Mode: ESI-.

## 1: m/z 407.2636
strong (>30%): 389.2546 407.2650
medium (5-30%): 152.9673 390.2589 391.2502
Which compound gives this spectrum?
Tentative composition C20H39O8-. This scan alone may not settle the call. Estimated probability 0.90. Retention 9.2 min.
Annotated peaks: 407.2650: C20H39O8- precursor | 389.2546: C20H37O7- (loss of H2O) | 152.9673: C2HO8-

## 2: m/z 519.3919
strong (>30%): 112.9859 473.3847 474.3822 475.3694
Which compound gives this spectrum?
Composition C28H55O8-; not identified further. This scan alone may not settle the call. Much of the strong signal is not assigned to this ion. Retention 9.2 min.

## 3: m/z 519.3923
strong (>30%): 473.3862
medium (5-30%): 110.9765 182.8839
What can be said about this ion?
Composition C28H55O8-; not identified further. This scan alone may not settle the call. Estimated probability 0.91. Retention 9.2 min.
Annotated peaks: 473.3862: C27H53O6- (loss of CH2O2)

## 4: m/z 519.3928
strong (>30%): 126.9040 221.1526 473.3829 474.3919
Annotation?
Tentative composition C28H55O8-. Retention 9.3 min.

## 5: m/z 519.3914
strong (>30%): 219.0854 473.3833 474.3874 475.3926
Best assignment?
Tentative composition C28H55O8-. This scan alone may not settle the call. Retention 9.4 min.

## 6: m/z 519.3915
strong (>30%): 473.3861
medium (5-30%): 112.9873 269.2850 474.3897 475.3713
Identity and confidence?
Tentative composition C28H55O8-. Estimated probability 0.72. Retention 9.5 min.
Annotated peaks: 473.3861: C27H53O6- (loss of CH2O2) | 269.2850: C18H37O- | 112.9873: C4HO4-

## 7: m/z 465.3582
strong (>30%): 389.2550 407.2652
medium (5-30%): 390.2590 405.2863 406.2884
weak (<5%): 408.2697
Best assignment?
Tentative composition C28H49O5-. This ion alone may not settle the call. Much of the strong signal is not assigned to this ion. Retention 9.5 min.

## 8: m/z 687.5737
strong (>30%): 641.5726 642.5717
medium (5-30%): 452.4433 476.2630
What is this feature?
Reads as inorganic or metal-containing ion. This scan alone may not settle the call. Estimated probability 0.76. Retention 9.6 min.

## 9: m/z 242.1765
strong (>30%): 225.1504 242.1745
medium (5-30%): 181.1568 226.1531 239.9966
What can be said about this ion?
Composition C13H24NO3-; not identified further. This scan alone may not settle the call. Estimated probability 0.91. Retention 9.6 min.
Structure candidates for C13H25NO3 [M-H]-, most likely first: 11-acetamidoundecanoic acid, CC(=O)NCCCCCCCCCCC(=O)O: 11% | something else: 89%
Annotated peaks: 242.1745: C13H24NO3- precursor | 225.1504: C13H21O3- (loss of NH3)

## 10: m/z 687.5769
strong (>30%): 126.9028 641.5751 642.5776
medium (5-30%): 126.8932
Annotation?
Tentative composition C40H79O8-. This scan alone may not settle the call. Retention 9.6 min.

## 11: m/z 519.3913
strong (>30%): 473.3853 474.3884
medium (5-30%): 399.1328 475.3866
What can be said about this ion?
Composition C28H55O8-; not identified further. This scan alone may not settle the call. Estimated probability 0.94. Retention 9.7 min.
Annotated peaks: 473.3853: C27H53O6- (loss of CH2O2)

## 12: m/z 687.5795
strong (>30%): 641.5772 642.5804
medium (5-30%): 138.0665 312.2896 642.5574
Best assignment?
Tentative composition C40H79O8-. This scan alone may not settle the call. Retention 9.7 min.

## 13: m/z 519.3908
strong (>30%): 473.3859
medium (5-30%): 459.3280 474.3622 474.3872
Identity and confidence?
Composition C28H55O8-; not identified further. This scan alone may not settle the call. Estimated probability 0.95. Retention 9.7 min.
Annotated peaks: 473.3859: C27H53O6- (loss of CH2O2)

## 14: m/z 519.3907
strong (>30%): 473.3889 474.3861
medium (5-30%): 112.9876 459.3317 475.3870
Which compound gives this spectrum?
Composition C28H55O8-; not identified further. This scan alone may not settle the call. Retention 9.8 min.

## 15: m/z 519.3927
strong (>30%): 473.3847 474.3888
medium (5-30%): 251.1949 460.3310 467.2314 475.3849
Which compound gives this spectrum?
Composition C28H55O8-; not identified further. This scan alone may not settle the call. Estimated probability 0.95. Retention 9.8 min.
Annotated peaks: 473.3847: C27H53O6- (loss of CH2O2)

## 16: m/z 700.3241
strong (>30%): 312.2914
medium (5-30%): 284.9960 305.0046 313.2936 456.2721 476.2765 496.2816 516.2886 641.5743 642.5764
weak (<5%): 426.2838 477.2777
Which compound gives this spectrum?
Formula candidates: C40H47FN3O5S- (84% of fragment height). Retention 9.9 min.

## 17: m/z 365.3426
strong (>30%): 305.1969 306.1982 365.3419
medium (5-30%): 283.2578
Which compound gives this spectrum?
Tentative composition C24H45O2-. The spectrum may be mixed. Retention 9.9 min.

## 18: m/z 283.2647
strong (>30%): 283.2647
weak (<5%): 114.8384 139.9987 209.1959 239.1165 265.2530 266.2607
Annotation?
C18H35O2-; most likely C18H36O2 as [M-H]-. No structure assigned. Retention 10.0 min.

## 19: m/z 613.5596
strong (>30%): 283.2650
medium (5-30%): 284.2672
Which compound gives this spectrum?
Formula candidates: C41H73O3- (48% of fragment height). Retention 10.0 min.

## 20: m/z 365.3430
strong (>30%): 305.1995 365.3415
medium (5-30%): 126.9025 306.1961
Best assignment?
Composition C24H45O2-; not identified further. This scan alone may not settle the call. Retention 10.0 min.

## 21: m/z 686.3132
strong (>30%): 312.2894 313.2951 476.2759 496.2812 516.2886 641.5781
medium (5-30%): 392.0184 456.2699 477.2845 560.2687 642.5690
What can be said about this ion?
Not annotated. Retention 10.0 min.

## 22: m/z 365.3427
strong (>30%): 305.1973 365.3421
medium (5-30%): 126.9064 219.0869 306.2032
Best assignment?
Tentative composition C24H45O2-. Retention 10.0 min.

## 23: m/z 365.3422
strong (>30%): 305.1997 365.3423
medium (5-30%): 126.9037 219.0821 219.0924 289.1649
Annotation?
Composition C24H45O2-; not identified further. This scan alone may not settle the call. Much of the strong signal is not assigned to this ion. Retention 10.0 min.

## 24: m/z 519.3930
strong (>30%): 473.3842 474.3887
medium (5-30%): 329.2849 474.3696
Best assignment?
Composition C28H55O8-; not identified further. This scan alone may not settle the call. Estimated probability 0.95. Retention 10.1 min.
Annotated peaks: 473.3842: C27H53O6- (loss of CH2O2)

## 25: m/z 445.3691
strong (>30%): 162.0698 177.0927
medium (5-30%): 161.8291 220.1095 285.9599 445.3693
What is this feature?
[M-H]- of C29H50O3; a weak lead is Tocopherylquinone, CC1=C(C)C(=O)C(CCC(C)(O)CCCC(C)CCCC(C)CCCC(C)C)=C(C)C1=O or something close to it. This scan alone may not settle the call. Estimated probability 0.51. Retention 10.1 min.
Structure candidates for C29H50O3 [M-H]-, most likely first: Tocopherylquinone, CC1=C(C)C(=O)C(CCC(C)(O)CCCC(C)CCCC(C)CCCC(C)C)=C(C)C1=O: 51% | CCCCCCCCCCCCCCCCC(C)(O)CCC1=C(C)C(=O)C(C)=C(C)C1=O: 11% | CC1=C(C)C2(O)OC(C)(CCCC(C)CCCC(C)CCCC(C)C)CCC2=C(C)C1=O: 4% | Cc1c(C)c2c(c(C)c1O)CCC(C)(CCCC(C)CCCC(C)CCCC(C)(C)O)O2: 4% | something else: 30%
Annotated peaks: 445.3693: C29H49O3- precursor | 177.0927: C11H13O2-

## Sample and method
Organism: Asparagopsis taxiformis
Acquired on: Bruker timsTOF
Material: gametophyte thalli
Sampling year: 2021
Time: Winter
This injection: site: Bat galim; temp: 20; chromatography: Reversed phase; Phenomenex Kinetex C18 (50 x 2.1mm,1.7um)
Data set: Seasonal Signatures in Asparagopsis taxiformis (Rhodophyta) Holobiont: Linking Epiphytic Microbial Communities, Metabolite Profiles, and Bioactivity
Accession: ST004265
